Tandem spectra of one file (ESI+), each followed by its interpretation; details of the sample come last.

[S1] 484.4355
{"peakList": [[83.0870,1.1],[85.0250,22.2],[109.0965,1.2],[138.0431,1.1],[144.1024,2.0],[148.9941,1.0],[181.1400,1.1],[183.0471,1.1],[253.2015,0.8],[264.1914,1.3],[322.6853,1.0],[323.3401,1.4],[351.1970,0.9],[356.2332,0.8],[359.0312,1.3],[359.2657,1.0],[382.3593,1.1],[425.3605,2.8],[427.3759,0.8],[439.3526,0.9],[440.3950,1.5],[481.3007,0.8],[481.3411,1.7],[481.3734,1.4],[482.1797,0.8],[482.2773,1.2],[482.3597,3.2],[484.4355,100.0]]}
Tentative composition C29H58NO4+. RT = 10.7 min

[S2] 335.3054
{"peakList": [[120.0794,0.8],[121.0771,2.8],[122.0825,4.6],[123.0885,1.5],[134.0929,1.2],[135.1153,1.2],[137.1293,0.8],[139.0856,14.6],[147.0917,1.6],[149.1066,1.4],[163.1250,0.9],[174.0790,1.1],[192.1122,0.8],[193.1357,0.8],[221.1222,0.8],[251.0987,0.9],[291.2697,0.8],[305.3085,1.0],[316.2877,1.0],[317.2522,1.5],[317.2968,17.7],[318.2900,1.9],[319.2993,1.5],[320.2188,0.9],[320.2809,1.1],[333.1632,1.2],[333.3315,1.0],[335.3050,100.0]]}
Tentative composition C21H39N2O+. This scan alone may not settle the call. RT = 10.9 min

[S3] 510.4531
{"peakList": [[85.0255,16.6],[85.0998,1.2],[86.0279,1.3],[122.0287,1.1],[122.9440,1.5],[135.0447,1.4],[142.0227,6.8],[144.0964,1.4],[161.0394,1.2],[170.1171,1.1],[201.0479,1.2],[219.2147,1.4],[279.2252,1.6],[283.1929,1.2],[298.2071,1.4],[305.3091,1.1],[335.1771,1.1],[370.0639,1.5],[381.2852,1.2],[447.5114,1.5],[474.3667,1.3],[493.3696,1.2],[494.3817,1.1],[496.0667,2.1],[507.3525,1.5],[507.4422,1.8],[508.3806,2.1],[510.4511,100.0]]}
Tentative composition C31H60NO4+. This scan alone may not settle the call. RT = 10.7 min

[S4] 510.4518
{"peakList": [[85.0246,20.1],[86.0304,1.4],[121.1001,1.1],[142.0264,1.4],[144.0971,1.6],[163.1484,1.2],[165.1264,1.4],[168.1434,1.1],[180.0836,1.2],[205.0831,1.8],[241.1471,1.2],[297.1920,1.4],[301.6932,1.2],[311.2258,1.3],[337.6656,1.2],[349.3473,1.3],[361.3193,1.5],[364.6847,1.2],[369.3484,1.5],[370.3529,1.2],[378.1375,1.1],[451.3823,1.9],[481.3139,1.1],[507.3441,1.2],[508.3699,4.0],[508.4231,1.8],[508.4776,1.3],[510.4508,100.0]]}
Tentative composition C31H60NO4+. RT = 10.8 min

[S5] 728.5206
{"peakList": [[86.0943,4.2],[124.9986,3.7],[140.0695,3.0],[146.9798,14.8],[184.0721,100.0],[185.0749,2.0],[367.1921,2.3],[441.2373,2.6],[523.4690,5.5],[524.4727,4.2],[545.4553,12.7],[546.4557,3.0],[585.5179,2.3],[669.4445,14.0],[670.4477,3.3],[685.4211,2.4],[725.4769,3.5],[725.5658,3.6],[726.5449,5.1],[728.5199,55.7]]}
Tentative composition C38H76NNaO8P+. Likely class: Glycerophospholipids. Confidence 0.87. RT = 10.8 min.
Peak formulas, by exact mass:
- 545.4553 = C35H61O4+
- 669.4445 = C35H67NaO8P+ loss of C3H9N
- 728.5199 = C38H76NNaO8P+ (precursor)

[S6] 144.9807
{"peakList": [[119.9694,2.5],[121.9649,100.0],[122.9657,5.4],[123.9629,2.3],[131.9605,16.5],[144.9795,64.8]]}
Likely inorganic or metal-containing ion. Confidence 0.80. RT = 10.9 min

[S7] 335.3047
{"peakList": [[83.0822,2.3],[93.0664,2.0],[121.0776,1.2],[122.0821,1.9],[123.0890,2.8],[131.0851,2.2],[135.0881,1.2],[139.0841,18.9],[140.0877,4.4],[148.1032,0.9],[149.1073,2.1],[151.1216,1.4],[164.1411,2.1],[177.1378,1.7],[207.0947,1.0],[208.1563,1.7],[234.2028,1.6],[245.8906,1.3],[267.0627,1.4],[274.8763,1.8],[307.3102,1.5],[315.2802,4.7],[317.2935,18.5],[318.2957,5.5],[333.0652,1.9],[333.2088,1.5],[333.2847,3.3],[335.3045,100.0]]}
Tentative composition C21H39N2O+. This scan alone may not settle the call. RT = 10.8 min

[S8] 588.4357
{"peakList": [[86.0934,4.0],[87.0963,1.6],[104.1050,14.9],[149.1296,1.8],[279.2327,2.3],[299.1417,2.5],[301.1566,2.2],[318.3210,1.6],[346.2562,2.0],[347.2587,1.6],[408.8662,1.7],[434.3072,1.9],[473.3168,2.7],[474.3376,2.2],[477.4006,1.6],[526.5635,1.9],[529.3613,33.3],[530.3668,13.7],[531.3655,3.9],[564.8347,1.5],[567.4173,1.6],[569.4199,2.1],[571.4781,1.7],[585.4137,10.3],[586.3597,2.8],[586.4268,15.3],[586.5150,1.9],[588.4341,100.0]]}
A weak lead: LPC O-22:0, C30H64NO6P, [M+Na]+. RT = 10.8 min

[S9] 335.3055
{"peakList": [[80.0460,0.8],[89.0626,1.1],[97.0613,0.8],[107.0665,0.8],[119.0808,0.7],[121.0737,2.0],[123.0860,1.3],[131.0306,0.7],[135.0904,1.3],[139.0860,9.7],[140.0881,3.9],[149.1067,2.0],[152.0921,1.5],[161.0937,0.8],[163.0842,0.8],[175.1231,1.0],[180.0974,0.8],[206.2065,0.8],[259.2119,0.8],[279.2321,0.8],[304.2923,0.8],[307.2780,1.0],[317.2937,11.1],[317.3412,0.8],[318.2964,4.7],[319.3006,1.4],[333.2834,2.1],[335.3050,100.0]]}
Tentative composition C21H39N2O+. Confidence 0.87. RT = 10.8 min.
Peak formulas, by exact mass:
- 135.0904 = C8H11N2+
- 139.0860 = C7H11N2O+
- 149.1067 = C9H13N2+
- 175.1231 = C11H15N2+
- 317.2937 = C21H37N2+ loss of H2O
- 335.3050 = C21H39N2O+ (precursor)

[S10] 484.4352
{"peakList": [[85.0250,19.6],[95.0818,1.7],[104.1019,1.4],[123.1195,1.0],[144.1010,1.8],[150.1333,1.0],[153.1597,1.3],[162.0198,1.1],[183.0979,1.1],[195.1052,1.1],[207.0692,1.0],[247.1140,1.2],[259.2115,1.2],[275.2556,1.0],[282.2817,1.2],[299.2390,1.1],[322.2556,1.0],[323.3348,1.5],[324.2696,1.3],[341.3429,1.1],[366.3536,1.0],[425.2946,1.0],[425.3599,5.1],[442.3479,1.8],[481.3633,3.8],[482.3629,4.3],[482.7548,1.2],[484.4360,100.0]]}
Tentative composition C29H58NO4+. RT = 10.7 min

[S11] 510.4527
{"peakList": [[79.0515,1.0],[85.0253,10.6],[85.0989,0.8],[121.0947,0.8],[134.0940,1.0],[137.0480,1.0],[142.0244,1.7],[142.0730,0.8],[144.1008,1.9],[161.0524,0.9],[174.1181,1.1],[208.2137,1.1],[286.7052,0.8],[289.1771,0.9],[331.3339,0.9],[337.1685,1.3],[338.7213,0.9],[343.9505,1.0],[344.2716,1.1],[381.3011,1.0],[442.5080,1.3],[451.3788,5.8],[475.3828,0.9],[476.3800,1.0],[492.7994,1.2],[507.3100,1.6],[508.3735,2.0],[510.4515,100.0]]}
Tentative composition C31H60NO4+. This scan alone may not settle the call. RT = 10.8 min

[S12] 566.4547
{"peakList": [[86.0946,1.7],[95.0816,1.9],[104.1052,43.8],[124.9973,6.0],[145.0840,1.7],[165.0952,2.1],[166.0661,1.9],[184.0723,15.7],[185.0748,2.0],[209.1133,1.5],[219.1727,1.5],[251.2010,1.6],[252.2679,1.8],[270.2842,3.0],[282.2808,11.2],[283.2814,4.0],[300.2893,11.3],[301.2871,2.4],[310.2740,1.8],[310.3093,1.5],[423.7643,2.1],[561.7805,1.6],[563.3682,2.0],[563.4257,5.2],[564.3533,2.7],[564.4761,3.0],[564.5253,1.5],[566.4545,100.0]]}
Composition C30H65NO6P+; not identified further. This scan alone may not settle the call. RT = 10.9 min

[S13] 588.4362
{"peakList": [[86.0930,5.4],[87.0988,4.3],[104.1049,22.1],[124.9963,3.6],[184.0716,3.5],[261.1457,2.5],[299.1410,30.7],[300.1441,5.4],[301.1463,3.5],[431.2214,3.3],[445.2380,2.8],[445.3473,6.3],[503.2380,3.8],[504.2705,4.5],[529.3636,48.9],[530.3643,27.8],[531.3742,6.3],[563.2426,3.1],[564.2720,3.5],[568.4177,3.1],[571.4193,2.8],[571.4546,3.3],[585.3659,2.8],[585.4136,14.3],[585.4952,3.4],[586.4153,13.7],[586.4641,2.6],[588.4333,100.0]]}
Likely the lipid LPC O-22:0 (C30H64NO6P, [M+Na]+). RT = 10.8 min

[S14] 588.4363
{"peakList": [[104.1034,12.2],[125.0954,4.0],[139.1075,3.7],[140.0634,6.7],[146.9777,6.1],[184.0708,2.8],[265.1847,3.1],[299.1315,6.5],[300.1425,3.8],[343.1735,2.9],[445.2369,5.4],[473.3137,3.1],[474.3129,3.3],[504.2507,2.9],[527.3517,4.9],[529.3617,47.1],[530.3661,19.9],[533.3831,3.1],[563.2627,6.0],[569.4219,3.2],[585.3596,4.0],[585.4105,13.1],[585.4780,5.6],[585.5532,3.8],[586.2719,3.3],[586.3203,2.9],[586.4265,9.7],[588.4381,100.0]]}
A weak lead: LPC O-22:0, C30H64NO6P, [M+Na]+. RT = 10.8 min

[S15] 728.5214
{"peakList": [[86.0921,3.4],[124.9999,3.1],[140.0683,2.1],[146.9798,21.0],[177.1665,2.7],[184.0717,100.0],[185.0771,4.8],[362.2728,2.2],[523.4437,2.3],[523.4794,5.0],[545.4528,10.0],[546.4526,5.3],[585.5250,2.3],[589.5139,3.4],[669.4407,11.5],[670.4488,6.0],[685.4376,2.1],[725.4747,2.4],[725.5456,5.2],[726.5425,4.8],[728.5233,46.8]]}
C40H75NO8P+; most likely C40H74NO8P as [M+H]+. No structure assigned. Likely class: Glycerophospholipids. This scan alone may not settle the call. Confidence 0.86. RT = 10.8 min.
Peak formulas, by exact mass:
- 184.0717 = C5H15NO4P+
- 545.4528 = C35H61O4+
- 546.4526 = C34H60NO4+
- 728.5233 = C40H75NO8P+ (precursor)

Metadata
Organism or sample type: Mus musculus
Mass spectrometer: maXis
Preparation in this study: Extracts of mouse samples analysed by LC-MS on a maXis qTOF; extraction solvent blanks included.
Genotype: Iga knockout
Model: MUP-uPA
Data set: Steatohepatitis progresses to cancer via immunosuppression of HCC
